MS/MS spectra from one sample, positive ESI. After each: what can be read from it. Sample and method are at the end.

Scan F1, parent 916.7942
619.5297 [70%] [C39H71O5+]  617.5142 [71%] [C39H69O5+]  601.5195 [100%] [C39H69O4+]  299.2587 [13%] [C18H35O3+]  281.2478 [13%] [C18H33O2+]  263.2375 [17%] [C18H31O+]  123.1169 [11%] [C9H15+]  109.1013 [14%] [C8H13+]  97.1012 [10%] [C7H13+]  95.0854 [20%] [C7H11+]
-> C57H106NO7+; most likely C57H102O7 as [M+NH4]+. No structure assigned. Likely class: Glycerolipids. (p = 0.87). RT = 25.6 min

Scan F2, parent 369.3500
369.3522 [100%] [C27H45+ (precursor)]  327.0787 [8%]  259.2426 [3%] [C19H31+]  257.2267 [2%] [C19H29+]  243.2114 [4%] [C18H27+]  189.1643 [2%] [C14H21+]  175.1487 [3%] [C13H19+]  161.1330 [5%] [C12H17+]  147.1172 [4%] [C11H15+]  135.1171 [4%] [C10H15+]
-> Tentatively Cholesterol, CC(C)CCCC(C)C1CCC2C3CC=C4CC(O)CCC4(C)C3CCC12C (C27H46O, [M+H-H2O]+). Likely class: Steroids and steroid derivatives. (p = 0.60). RT = 25.7 min.
Possible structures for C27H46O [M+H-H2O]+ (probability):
Cholesterol, CC(C)CCCC(C)C1CCC2C3CC=C4CC(O)CCC4(C)C3CCC12C 0.60
not listed 0.40

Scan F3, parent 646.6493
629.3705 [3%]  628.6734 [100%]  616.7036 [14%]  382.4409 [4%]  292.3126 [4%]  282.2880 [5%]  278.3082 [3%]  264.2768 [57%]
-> Best ion formula, uncertain: C43H84NO2+. A better scan would help confirm this. Some main peaks are unassigned, so the spectrum may be mixed. RT = 25.7 min

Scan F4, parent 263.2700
132.1385 [100%] [C7H18NO+]  104.9923 [4%]
-> Best ion formula, uncertain: C14H35N2O2+. (p = 0.74). RT = 25.8 min

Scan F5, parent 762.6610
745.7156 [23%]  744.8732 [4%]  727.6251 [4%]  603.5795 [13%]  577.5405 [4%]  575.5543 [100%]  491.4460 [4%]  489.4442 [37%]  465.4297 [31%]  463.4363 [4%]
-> Best ion formula, uncertain: C47H88NO6+. A better scan would help confirm this. Some main peaks are unassigned, so the spectrum may be mixed. RT = 25.8 min

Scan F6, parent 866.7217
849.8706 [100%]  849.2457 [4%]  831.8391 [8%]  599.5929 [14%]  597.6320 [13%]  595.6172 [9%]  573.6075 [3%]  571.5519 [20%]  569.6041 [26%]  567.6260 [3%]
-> Best ion formula, uncertain: C55H96NO6+. Some main peaks are unassigned, so the spectrum may be mixed. RT = 25.9 min

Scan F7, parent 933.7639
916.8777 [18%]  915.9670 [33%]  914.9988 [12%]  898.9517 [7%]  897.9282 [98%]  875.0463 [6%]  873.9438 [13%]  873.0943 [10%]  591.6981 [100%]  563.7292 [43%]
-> Best ion formula, uncertain: C59H101N2O6+. This ion alone may not settle the call. RT = 26.0 min

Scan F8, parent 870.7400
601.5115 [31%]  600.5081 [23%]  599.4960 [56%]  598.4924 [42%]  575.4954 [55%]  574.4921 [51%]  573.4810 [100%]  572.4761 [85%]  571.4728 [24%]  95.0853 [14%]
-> By mass alone: 95.0853 C7H11+. RT = 26.4 min

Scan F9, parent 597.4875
597.4889 [100%] [C39H65O4+ (precursor)]  261.2219 [25%] [C18H29O+]  149.1328 [19%] [C11H17+]  135.1171 [32%] [C10H15+]  133.1014 [22%] [C10H13+]  121.1014 [38%] [C9H13+]  109.1013 [32%] [C8H13+]  107.0856 [27%] [C8H11+]  95.0854 [52%] [C7H11+]  93.0698 [31%] [C7H9+]
-> C39H65O4+; most likely C39H66O5 as [M+H-H2O]+. No structure assigned. Likely class: Glycerolipids. (p = 0.88). RT = 26.5 min

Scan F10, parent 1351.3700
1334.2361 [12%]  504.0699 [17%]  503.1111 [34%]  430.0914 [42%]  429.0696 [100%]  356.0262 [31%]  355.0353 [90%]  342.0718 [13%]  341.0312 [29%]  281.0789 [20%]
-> Likely siloxane background ion. A better scan would help confirm this. (p = 0.93). RT = 26.5 min

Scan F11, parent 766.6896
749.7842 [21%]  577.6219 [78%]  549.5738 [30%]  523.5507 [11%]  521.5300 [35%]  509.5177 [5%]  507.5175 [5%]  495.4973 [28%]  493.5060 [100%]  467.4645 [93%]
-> Ion formula C47H92NO6+; adduct and structure open. A better scan would help confirm this. RT = 26.6 min

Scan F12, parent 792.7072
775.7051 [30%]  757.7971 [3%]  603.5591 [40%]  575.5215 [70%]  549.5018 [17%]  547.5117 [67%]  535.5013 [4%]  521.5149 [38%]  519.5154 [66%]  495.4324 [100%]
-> Ion formula C49H94NO6+; adduct and structure open. RT = 26.6 min

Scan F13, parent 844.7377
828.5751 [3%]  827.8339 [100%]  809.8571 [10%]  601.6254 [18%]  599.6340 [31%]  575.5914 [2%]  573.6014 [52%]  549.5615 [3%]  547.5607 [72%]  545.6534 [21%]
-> Best ion formula, uncertain: C53H98NO6+. RT = 26.7 min

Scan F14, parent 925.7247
907.9551 [6%]  865.7898 [4%]  647.6306 [10%] [C41H84NaO3+]  646.5732 [12%]  645.5949 [100%]  643.6169 [10%]  623.6210 [9%]  622.5892 [10%]  621.6025 [79%]  599.5920 [5%]
-> C59H98NaO6+; most likely C59H98O6 as [M+Na]+. No structure assigned. Likely class: Glycerolipids. A better scan would help confirm this. (p = 0.89). RT = 26.8 min

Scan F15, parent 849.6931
849.6957 [100%] [C53H94NaO6+ (precursor)]  622.4908 [4%]  621.4872 [13%] [C39H66NaO4+]  600.5093 [3%]  599.5051 [10%] [C39H67O4+]  570.4592 [6%]  569.4557 [22%]  548.4766 [5%]  547.4739 [19%] [C35H63O4+]  263.2376 [2%] [C18H31O+]
-> Best ion formula, uncertain: C53H94NaO6+. RT = 26.8 min

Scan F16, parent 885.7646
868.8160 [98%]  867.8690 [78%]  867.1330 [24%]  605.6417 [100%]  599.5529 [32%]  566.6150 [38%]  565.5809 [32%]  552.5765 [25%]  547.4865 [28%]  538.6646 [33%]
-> Best ion formula, uncertain: C55H101N2O6+. This ion alone may not settle the call. RT = 26.8 min

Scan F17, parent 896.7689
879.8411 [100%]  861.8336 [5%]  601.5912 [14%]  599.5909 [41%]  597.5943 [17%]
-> Best ion formula, uncertain: C57H102NO6+. Some main peaks are unassigned, so the spectrum may be mixed. RT = 27.0 min

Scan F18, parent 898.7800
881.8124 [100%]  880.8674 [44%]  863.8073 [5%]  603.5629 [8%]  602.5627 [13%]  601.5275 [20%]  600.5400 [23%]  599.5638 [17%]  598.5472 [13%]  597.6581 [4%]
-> Best ion formula, uncertain: C57H102NO6+. What was isolated is the M+2 isotope of that ion. RT = 27.0 min

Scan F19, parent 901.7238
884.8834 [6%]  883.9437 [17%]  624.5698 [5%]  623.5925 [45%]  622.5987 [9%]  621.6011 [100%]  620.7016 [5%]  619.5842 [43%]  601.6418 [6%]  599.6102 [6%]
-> Ion formula C57H98NaO6+; adduct and structure open. A better scan would help confirm this. RT = 27.0 min

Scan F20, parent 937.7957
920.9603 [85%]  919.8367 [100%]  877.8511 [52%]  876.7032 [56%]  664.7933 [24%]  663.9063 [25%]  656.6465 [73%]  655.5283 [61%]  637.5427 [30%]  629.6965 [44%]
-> Best ion formula, uncertain: C59H105N2O6+. This ion alone may not settle the call. RT = 27.0 min

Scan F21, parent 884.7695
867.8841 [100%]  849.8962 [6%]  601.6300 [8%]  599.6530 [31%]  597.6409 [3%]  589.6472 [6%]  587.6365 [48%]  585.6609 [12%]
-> Best ion formula, uncertain: C56H102NO6+. Some main peaks are unassigned, so the spectrum may be mixed. RT = 27.1 min

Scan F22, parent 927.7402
672.6464 [6%]  671.6290 [52%] [C43H84NaO3+]  648.6360 [10%]  647.6252 [100%]  646.7190 [9%]  645.6300 [63%]  624.6539 [9%]  623.6150 [88%] [C44H79O+]  601.6183 [6%]  597.5823 [30%] [C38H77O4+]
-> Ion formula C59H100NaO6+; adduct and structure open. Likely class: Glycerolipids. A better scan would help confirm this. (p = 0.95). RT = 27.1 min

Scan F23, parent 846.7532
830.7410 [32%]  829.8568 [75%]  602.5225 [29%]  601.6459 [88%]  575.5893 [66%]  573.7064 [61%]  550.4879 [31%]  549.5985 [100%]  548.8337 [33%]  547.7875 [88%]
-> Best ion formula, uncertain: C53H100NO6+. RT = 27.2 min

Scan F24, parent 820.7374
803.7988 [9%]  603.5878 [4%]  577.5718 [5%]  575.5778 [55%] [C39H75O2+]  549.5306 [11%]  547.5080 [71%] [C36H67O3+]  524.1894 [2%]  523.5142 [100%]  521.5053 [12%]  519.5190 [2%]
-> Ion formula C51H98NO6+; adduct and structure open. Likely class: Glycerolipids. A better scan would help confirm this. (p = 0.93). RT = 27.3 min

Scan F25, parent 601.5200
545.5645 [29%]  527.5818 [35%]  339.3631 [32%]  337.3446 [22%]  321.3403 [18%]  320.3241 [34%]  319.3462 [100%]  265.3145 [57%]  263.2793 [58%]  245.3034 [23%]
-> Best ion formula, uncertain: C39H69O4+. A better scan would help confirm this. RT = 27.3 min

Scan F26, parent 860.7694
843.8097 [82%]  825.8060 [12%]  601.5768 [95%] [C37H77O5+]  589.5766 [7%]  587.5524 [49%]  577.5756 [5%]  575.5653 [31%]  573.5603 [7%] [C39H73O2+]  563.5379 [100%] [C37H71O3+]  561.6069 [65%]
-> Ion formula C54H102NO6+; adduct and structure open. Likely class: Glycerolipids. A better scan would help confirm this. (p = 0.98). RT = 27.5 min

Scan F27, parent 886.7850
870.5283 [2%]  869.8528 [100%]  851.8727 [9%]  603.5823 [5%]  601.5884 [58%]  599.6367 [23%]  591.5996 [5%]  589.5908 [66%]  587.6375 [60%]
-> Best ion formula, uncertain: C56H104NO6+. RT = 27.5 min

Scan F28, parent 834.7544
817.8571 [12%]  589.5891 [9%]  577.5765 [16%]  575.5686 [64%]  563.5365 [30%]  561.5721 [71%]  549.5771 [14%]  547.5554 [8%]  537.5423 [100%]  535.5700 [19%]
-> Best ion formula, uncertain: C52H100NO6+. A better scan would help confirm this. RT = 27.5 min

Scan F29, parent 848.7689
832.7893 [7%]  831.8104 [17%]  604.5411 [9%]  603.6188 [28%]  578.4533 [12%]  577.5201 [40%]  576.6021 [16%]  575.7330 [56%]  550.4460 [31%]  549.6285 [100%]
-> Best ion formula, uncertain: C53H102NO6+. RT = 27.6 min

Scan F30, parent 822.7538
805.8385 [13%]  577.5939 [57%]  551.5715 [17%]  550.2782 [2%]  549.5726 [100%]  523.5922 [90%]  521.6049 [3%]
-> Best ion formula, uncertain: C51H100NO6+. RT = 27.7 min

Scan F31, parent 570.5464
570.5479 [100%] [C35H72NO4+ (precursor)]  272.2968 [22%]  254.2863 [11%]  225.2217 [19%] [C15H29O+]  135.1170 [19%] [C10H15+]  123.1169 [13%] [C9H15+]  121.1012 [18%] [C9H13+]  109.1012 [26%] [C8H13+]  97.1013 [10%] [C7H13+]  95.0853 [40%] [C7H11+]
-> Best ion formula, uncertain: C35H72NO4+. A better scan would help confirm this. (p = 0.51). RT = 27.7 min

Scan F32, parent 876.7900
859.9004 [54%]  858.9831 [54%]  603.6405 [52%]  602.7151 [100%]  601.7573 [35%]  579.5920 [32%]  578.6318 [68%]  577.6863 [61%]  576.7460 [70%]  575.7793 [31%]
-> Best ion formula, uncertain: C55H104NO6+. What was isolated is the M+2 isotope of that ion. RT = 27.7 min

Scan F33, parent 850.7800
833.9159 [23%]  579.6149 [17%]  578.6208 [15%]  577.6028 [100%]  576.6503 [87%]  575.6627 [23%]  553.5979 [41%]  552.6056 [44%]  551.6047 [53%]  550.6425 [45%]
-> Best ion formula, uncertain: C53H102NO6+. What was isolated is the M+2 isotope of that ion. RT = 27.7 min

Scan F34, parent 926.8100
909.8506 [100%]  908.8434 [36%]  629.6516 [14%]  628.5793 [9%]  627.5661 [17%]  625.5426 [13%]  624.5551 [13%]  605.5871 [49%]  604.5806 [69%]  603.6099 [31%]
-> Ion formula C59H106NO6+; adduct and structure open. Likely class: Glycerolipids. What was isolated is the M+2 isotope of that ion. (p = 0.94). RT = 27.7 min

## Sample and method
Sample origin: Homo sapiens
MS platform: LTQ Velos ETD
Study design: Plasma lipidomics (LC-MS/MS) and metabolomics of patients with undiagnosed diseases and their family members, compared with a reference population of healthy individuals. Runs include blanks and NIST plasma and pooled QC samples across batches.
Method: LC-MS/MS lipidomics, positive mode
Material: blood plasma
Project: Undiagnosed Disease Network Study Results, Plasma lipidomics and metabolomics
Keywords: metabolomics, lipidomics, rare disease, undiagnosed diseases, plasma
